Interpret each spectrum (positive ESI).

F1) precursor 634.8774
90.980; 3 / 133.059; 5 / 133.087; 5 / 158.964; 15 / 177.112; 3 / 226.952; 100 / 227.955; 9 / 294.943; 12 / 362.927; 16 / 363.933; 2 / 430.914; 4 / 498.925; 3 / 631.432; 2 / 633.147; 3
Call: Likely inorganic or metal-containing ion. Estimated probability 0.80. RT = 37.5 min

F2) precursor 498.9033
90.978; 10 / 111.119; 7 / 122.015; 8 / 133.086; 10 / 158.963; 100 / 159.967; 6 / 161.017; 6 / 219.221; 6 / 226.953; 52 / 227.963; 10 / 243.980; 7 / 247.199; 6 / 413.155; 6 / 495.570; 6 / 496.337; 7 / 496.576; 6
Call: Likely inorganic or metal-containing ion. Estimated probability 0.80. RT = 37.5 min

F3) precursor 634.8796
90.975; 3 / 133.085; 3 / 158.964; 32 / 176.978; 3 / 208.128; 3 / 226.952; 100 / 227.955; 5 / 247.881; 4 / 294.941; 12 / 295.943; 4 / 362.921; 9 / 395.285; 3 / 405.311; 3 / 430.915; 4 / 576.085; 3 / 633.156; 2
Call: Likely inorganic or metal-containing ion. Estimated probability 0.80. RT = 37.5 min

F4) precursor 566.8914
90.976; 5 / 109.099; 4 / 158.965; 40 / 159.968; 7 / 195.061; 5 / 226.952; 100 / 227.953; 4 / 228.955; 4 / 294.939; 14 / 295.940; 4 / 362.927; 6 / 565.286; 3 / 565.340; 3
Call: Likely inorganic or metal-containing ion. Estimated probability 0.80. RT = 37.5 min

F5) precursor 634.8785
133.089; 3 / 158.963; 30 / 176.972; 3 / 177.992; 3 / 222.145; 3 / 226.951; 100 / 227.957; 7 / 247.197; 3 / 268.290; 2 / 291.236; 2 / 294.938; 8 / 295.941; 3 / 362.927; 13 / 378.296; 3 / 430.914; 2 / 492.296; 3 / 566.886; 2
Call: Likely inorganic or metal-containing ion. Estimated probability 0.80. RT = 37.5 min

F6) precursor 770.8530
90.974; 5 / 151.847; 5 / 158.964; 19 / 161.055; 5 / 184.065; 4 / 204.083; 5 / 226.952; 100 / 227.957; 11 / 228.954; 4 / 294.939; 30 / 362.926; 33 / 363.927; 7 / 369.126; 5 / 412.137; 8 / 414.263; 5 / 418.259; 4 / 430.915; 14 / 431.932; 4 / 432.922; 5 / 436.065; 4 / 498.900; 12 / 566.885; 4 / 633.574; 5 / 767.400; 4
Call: Reads as salt cluster ion (C11H7O18F6Na10+). A better scan would help confirm this. Estimated probability 0.88. RT = 37.6 min

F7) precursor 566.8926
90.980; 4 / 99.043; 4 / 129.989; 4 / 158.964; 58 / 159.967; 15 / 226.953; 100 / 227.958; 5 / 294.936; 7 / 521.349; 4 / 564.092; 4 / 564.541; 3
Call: Likely inorganic or metal-containing ion. Estimated probability 0.80. RT = 37.6 min

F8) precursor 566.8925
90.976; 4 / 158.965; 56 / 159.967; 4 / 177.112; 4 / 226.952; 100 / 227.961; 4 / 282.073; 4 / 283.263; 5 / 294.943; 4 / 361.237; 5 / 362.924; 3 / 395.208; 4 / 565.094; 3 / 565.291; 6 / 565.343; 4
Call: Likely inorganic or metal-containing ion. Estimated probability 0.80. RT = 37.6 min

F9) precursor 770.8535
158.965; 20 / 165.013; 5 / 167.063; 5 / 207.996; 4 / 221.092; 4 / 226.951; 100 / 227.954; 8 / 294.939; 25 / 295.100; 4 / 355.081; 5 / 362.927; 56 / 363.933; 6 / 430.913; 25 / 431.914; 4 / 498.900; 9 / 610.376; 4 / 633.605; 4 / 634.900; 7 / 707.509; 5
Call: Reads as salt cluster ion (C11H7O18F6Na10+). A better scan would help confirm this. Estimated probability 0.85. RT = 37.6 min

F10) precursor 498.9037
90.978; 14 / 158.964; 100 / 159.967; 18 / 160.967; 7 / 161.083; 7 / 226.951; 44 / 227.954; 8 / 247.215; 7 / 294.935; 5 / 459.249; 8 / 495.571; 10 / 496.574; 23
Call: Likely inorganic or metal-containing ion. Estimated probability 0.80. RT = 37.6 min

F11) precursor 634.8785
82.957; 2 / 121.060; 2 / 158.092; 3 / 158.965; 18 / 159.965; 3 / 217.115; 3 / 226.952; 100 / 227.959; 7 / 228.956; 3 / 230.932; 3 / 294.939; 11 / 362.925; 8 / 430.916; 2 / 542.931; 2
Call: Likely inorganic or metal-containing ion. Estimated probability 0.80. RT = 37.6 min

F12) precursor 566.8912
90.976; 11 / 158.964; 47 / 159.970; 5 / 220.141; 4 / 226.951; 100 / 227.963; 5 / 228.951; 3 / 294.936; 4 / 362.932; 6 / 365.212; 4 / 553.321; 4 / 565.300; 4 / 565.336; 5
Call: Likely inorganic or metal-containing ion. Estimated probability 0.80. RT = 37.6 min

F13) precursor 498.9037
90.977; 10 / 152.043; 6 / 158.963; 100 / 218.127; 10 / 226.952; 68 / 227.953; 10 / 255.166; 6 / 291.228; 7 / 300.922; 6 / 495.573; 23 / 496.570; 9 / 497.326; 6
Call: Likely inorganic or metal-containing ion. Estimated probability 0.80. RT = 37.6 min

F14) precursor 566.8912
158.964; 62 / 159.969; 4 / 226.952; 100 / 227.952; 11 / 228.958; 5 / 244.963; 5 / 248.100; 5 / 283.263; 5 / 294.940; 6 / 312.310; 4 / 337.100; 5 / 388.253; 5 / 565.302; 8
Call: Likely inorganic or metal-containing ion. Estimated probability 0.80. RT = 37.6 min

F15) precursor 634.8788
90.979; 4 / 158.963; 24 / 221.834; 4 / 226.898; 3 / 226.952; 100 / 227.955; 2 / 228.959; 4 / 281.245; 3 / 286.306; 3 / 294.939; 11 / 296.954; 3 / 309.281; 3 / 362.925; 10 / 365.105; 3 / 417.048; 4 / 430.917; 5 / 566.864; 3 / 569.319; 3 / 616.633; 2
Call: Likely inorganic or metal-containing ion. Estimated probability 0.80. RT = 37.6 min

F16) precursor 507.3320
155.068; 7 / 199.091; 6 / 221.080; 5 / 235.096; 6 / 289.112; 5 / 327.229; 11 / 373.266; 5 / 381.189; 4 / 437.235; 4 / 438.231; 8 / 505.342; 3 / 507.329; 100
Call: Tentative composition C27H48NaO7+. Estimated probability 0.63. RT = 37.6 min.
Possible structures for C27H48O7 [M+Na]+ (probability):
  CCCCCCCCCc1ccc(OCCOCCOCCOCCOCCOCCO)cc1: 0.14
  CCCCCCCCCc1ccccc1OCCOCCOCCOCCOCCOCCO: 0.04
  none of these: 0.82
Assigned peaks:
  m/z 507.329 precursor
  m/z 381.189 C18H30NaO7+ (loss of C9H18)
  m/z 327.229 C20H32NaO2+ (loss of C7H16O5)
  m/z 235.096 C13H15O4+
  m/z 221.080 C12H13O4+
  m/z 155.068 C6H12NaO3+

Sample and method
Species: Pseudomonas aeruginosa
Acquired on: maXis
Preparation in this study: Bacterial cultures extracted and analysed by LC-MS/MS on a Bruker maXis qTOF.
Run details: genotype: phzF2 transposon insertion mutant; strain: PAO1 phzF2 transposon mutant
Project: Paeruginosa PAO1 - PhzF2 metabolomics
Accession: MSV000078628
